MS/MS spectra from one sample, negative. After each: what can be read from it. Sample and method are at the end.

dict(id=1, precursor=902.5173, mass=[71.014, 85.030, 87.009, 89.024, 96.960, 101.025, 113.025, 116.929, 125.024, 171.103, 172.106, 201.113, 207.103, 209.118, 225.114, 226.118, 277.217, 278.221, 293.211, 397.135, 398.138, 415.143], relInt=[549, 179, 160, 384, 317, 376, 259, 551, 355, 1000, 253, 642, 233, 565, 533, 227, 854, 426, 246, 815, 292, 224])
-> By mass alone: 171.103 C9H15O3-, 89.024 C3H5O3-, 71.014 C3H3O2-. Possible markers: 89.024 (lactate). Energy setting: 27.5.

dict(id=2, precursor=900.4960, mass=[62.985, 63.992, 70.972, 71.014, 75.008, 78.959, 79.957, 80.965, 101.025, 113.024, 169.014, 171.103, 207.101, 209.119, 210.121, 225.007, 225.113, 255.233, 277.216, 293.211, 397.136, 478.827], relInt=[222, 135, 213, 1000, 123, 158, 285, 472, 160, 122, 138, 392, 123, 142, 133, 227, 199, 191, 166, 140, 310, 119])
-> Peaks explained: 397.136 C15H25O12-, 171.103 C9H15O3-, 71.014 C3H3O2-. Best ion formula, uncertain: C45H74NO17-. Energy setting: 27.5.

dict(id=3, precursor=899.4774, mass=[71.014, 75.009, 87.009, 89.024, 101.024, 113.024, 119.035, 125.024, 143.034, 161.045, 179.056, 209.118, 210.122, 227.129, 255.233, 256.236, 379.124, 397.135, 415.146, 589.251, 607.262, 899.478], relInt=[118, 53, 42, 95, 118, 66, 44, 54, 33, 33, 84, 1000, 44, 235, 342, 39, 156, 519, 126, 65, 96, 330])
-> By mass alone: 101.024 C4H5O3-, 89.024 C3H5O3-, 71.014 C3H3O2-. Energy setting: 27.5.

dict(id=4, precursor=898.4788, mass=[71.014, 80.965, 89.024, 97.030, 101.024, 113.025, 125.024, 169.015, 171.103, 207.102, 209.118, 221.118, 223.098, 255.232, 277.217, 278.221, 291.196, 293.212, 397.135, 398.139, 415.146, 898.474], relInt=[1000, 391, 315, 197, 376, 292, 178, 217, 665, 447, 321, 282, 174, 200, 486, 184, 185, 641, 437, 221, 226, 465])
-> By mass alone: 171.103 C9H15O3-, 101.024 C4H5O3-, 71.014 C3H3O2-. Energy setting: 27.5.

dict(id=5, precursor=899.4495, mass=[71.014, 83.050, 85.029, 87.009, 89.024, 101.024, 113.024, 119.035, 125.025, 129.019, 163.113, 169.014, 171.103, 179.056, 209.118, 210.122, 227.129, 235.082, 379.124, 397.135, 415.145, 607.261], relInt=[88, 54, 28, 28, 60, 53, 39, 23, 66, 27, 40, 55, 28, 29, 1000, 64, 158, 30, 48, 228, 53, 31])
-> By mass alone: 125.025 C6H5O3-, 89.024 C3H5O3-, 71.014 C3H3O2-. Energy setting: 27.5.

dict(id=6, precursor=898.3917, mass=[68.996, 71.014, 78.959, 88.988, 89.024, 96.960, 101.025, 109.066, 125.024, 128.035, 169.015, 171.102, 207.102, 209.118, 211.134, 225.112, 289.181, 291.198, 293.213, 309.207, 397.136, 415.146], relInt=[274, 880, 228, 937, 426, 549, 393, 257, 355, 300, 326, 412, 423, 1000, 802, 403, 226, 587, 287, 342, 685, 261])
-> By mass alone: 101.025 C4H5O3-, 89.024 C3H5O3-, 71.014 C3H3O2-. Possible markers: 89.024 (lactate). Energy setting: 27.5.

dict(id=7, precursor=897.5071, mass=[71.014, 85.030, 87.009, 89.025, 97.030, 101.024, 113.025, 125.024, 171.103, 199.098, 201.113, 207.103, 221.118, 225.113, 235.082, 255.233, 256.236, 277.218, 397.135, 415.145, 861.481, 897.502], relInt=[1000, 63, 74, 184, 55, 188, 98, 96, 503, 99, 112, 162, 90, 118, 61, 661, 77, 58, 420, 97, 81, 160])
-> Fragment formulas: 255.233 C16H31O2-, 171.103 C9H15O3-, 71.014 C3H3O2-. Likely formula C43H78O19 ([M-H]-, ion C43H77O19-). Estimated probability 0.80. Energy setting: 27.5.

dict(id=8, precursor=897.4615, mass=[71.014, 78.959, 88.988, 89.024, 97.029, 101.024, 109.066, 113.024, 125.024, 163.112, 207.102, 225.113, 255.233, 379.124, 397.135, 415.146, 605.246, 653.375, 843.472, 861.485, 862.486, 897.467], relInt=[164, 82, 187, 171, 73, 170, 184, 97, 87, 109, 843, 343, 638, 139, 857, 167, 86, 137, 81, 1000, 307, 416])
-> Neutral losses: HCl to 861.485. By mass alone: 109.066 C7H9O-, 101.024 C4H5O3-, 89.024 C3H5O3-. Possible markers: 89.024 (lactate). Energy setting: 27.5.

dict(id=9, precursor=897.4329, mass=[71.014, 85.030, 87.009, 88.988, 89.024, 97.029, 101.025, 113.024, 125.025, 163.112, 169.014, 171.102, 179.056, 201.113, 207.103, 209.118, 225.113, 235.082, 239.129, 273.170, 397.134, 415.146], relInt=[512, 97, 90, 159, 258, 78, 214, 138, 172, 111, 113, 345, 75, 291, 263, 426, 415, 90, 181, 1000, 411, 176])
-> By mass alone: 101.025 C4H5O3-, 89.024 C3H5O3-, 71.014 C3H3O2-. Possible markers: 89.024 (lactate). Energy setting: 27.5.

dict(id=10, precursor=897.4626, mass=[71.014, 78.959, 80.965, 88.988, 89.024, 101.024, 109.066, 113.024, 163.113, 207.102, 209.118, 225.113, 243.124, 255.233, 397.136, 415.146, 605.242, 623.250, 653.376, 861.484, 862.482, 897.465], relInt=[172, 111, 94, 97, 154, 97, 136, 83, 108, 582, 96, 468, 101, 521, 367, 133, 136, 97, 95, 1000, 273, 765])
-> By mass alone: 109.066 C7H9O-, 89.024 C3H5O3-, 71.014 C3H3O2-. Possible markers: 89.024 (lactate). Energy setting: 27.5.

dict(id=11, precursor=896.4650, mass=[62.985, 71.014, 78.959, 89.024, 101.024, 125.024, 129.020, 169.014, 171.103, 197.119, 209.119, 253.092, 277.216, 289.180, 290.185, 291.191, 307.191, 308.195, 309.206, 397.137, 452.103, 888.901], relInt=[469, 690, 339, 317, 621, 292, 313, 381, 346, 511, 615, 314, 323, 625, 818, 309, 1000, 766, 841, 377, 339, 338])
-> Assigned ions: 307.191 C18H27O4-, 209.119 C12H17O3-, 197.119 C11H17O3-, 169.014 C7H5O5-, 101.024 C4H5O3-, 71.014 C3H3O2-. Best ion formula, uncertain: C45H70NO17-. Estimated probability 0.83. Energy setting: 27.5.

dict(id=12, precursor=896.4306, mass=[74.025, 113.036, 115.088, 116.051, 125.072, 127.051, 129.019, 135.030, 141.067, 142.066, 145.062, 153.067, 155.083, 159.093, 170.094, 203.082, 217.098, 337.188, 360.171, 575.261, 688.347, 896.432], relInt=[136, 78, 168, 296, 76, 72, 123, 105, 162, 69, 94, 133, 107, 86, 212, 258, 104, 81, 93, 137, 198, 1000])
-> By mass alone: 170.094 C7H12N3O2-, 116.051 C8H6N-, 115.088 C5H11N2O-. Energy setting: 27.5.

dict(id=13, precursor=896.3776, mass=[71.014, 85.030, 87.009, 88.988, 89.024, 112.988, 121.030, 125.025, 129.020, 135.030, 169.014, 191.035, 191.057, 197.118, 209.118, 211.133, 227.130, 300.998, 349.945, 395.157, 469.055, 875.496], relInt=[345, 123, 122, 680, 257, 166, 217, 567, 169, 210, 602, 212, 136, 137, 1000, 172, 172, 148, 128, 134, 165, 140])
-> By mass alone: 125.025 C6H5O3-, 89.024 C3H5O3-, 71.014 C3H3O2-. Possible markers: 89.024 (lactate). Energy setting: 27.5.

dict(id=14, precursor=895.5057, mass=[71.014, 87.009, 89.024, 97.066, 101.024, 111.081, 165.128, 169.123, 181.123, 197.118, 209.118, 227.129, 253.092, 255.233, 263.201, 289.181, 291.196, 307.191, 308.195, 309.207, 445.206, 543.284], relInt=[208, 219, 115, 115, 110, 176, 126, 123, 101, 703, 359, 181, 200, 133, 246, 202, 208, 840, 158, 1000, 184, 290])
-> By mass alone: 111.081 C7H11O-, 87.009 C3H3O3-, 71.014 C3H3O2-. Energy setting: 27.5.

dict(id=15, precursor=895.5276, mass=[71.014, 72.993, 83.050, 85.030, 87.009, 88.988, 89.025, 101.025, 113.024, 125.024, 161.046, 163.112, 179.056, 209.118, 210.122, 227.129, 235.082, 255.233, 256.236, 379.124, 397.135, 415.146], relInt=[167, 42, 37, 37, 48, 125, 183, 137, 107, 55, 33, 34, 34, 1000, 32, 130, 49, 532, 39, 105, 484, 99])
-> Fragment formulas: 397.135 C15H25O12-, 255.233 C16H31O2-, 209.118 C12H17O3-, 89.025 C3H5O3-. Best ion formula, uncertain: C44H79O18-. Estimated probability 0.56. Energy setting: 27.5.

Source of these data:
Study organism: Toxicodendron succedaneum
Acquired on: Q Exactive
Project: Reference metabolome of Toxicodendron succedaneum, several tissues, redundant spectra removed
